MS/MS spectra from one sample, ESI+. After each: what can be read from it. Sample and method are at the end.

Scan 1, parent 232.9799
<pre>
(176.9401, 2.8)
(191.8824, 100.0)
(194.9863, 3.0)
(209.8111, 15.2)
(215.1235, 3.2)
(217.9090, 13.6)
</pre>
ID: Likely inorganic or metal-containing ion. Observed at 947 s. Energy setting: 35.

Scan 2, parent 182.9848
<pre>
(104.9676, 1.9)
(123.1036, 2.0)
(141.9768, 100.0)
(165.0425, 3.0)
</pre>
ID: Likely inorganic or metal-containing ion. Observed at 951 s. Energy setting: 35.

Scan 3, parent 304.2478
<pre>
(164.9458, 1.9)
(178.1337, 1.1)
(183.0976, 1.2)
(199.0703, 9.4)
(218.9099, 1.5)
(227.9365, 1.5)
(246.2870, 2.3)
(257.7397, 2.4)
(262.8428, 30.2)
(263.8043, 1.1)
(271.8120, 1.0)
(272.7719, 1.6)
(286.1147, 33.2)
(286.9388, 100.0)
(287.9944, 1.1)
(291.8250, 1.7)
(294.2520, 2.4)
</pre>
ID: Tentative composition C16H34NO4+. This ion alone may not settle the call. Much of the strong signal is not assigned to this ion. Observed at 952 s. Energy setting: 35.

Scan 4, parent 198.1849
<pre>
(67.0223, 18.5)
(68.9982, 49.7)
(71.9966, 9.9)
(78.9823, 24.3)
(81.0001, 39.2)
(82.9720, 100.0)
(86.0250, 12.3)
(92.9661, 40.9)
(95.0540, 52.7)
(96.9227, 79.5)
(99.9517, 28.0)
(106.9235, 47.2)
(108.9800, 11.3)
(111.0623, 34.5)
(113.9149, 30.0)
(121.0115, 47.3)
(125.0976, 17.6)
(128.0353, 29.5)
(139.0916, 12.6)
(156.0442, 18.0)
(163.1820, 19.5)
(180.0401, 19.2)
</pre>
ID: Tentative composition C12H24NO+. Much of the strong signal is not assigned to this ion. Observed at 959 s. Energy setting: 35.

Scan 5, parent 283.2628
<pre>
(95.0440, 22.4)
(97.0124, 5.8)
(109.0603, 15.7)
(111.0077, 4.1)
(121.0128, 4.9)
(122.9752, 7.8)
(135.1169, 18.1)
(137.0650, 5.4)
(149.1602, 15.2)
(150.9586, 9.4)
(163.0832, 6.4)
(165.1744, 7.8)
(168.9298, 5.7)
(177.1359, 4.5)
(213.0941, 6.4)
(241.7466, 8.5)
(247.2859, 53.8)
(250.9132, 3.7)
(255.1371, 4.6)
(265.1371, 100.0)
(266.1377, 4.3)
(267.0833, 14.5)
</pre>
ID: Tentative composition C18H35O2+. Much of the strong signal is not assigned to this ion. Observed at 960 s. Energy setting: 35.

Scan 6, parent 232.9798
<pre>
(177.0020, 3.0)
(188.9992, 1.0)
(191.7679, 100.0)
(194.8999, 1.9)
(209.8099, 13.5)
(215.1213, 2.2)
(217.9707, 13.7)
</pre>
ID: Likely inorganic or metal-containing ion. This scan alone may not settle the call. Observed at 969 s. Energy setting: 35.

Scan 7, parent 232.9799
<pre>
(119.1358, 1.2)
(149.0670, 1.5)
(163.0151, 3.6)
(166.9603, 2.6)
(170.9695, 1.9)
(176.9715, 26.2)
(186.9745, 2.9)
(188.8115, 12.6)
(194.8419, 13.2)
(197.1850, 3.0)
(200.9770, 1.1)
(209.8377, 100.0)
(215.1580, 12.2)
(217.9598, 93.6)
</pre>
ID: Likely inorganic or metal-containing ion. Observed at 974 s. Energy setting: 35.

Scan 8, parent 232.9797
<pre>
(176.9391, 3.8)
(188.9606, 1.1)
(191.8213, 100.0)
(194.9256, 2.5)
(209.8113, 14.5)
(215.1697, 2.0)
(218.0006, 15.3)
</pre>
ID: Likely inorganic or metal-containing ion. This scan alone may not settle the call. Observed at 998 s. Energy setting: 35.

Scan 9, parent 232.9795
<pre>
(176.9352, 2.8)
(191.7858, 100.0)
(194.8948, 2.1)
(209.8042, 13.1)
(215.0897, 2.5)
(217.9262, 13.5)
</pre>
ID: Likely inorganic or metal-containing ion. Observed at 1002 s. Energy setting: 35.

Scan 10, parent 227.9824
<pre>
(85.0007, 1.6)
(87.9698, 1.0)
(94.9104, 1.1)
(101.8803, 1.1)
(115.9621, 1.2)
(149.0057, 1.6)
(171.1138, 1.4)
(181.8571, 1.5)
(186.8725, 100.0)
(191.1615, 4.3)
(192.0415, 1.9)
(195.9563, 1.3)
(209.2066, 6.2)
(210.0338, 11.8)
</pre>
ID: Likely inorganic or metal-containing ion. Observed at 1003 s. Energy setting: 35.

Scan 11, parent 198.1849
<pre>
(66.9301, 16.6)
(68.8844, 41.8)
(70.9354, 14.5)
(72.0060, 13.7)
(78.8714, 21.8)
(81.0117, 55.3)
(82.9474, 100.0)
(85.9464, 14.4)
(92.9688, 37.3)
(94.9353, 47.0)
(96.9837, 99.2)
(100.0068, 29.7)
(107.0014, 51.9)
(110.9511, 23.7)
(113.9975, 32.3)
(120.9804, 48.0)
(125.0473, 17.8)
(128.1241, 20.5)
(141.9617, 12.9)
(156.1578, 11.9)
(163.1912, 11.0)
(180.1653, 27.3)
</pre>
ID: Tentative composition C12H24NO+. Much of the strong signal is not assigned to this ion. Observed at 1011 s. Energy setting: 35.

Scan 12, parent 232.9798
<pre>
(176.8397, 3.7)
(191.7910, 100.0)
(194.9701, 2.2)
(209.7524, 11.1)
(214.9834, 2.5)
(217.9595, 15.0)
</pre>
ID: Likely inorganic or metal-containing ion. This scan alone may not settle the call. Observed at 1025 s. Energy setting: 35.

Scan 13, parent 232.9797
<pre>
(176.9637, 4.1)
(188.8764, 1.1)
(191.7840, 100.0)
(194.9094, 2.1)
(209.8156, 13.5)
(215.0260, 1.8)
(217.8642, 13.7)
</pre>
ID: Likely inorganic or metal-containing ion. The spectrum may be mixed. Observed at 1029 s. Energy setting: 35.

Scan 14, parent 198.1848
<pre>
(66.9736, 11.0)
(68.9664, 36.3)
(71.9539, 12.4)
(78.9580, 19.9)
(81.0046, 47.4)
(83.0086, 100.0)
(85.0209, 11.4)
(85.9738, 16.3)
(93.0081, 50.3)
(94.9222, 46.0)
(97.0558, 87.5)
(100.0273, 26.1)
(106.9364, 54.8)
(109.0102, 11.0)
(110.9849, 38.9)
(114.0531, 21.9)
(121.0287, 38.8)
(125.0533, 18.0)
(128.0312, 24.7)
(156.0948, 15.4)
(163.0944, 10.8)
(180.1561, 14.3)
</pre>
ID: Tentative composition C12H24NO+. Much of the strong signal is not assigned to this ion. The spectrum may be mixed. Observed at 1036 s. Energy setting: 35.

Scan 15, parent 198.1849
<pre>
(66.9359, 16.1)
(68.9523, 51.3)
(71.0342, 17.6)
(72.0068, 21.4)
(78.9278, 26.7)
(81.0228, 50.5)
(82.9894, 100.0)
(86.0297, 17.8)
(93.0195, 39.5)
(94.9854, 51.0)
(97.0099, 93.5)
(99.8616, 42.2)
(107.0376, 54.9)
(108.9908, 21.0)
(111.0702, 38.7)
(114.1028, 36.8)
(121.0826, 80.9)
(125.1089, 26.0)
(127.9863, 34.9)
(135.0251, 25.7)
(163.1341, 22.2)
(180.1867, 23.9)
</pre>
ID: Tentative composition C12H24NO+. Much of the strong signal is not assigned to this ion. Observed at 1040 s. Energy setting: 35.

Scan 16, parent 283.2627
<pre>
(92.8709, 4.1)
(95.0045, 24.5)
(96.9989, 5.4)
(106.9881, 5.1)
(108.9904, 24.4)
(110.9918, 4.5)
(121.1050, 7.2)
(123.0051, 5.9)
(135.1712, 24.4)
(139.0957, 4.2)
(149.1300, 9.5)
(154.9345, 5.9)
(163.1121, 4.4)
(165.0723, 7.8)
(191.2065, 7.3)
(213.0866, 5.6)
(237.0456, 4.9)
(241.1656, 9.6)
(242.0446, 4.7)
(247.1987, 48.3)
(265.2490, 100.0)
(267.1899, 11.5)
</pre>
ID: Tentative composition C18H35O2+. Much of the strong signal is not assigned to this ion. Observed at 1047 s. Energy setting: 35.

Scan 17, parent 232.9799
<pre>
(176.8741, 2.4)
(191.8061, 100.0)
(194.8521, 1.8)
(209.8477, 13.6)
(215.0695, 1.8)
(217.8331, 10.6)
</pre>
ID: Likely inorganic or metal-containing ion. Observed at 1052 s. Energy setting: 35.

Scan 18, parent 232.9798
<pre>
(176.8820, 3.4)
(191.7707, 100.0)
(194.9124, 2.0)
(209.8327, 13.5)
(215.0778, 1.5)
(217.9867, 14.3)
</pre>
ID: Likely inorganic or metal-containing ion. Observed at 1055 s. Energy setting: 35.

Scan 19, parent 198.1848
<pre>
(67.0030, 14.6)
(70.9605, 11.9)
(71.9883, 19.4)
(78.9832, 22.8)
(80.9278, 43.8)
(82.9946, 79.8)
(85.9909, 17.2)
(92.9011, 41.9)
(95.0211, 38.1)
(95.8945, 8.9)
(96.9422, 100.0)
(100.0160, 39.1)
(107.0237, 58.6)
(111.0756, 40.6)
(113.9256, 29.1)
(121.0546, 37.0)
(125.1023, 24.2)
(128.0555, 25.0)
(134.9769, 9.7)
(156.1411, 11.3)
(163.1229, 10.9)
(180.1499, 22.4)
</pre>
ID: Tentative composition C12H24NO+. Much of the strong signal is not assigned to this ion. Observed at 1067 s. Energy setting: 35.

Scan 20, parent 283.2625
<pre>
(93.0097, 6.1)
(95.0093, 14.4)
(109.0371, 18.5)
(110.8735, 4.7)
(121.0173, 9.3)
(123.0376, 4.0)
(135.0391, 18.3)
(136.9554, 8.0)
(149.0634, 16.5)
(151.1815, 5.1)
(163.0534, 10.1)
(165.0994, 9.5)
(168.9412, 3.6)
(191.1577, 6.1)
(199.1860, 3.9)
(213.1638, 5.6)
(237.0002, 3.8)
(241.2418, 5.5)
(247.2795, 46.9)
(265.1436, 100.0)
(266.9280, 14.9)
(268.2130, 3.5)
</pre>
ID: Ion formula C18H35O2+; adduct and structure open. This scan alone may not settle the call. Much of the strong signal is not assigned to this ion. Observed at 1074 s. Energy setting: 35.

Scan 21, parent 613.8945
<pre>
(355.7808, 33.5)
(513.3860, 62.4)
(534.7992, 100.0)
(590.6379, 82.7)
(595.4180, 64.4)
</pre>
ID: Likely inorganic or metal-containing ion. The spectrum may be mixed. Observed at 1080 s. Energy setting: 35.

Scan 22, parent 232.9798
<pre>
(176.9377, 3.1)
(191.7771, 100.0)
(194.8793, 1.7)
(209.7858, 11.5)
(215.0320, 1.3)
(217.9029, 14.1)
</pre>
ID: Likely inorganic or metal-containing ion. This scan alone may not settle the call. Observed at 1082 s. Energy setting: 35.

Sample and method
Instrument: LTQ-FT (Thermo Fisher Scientific)
Run details: blank injection
Dataset: LC-MS analysis of parsley
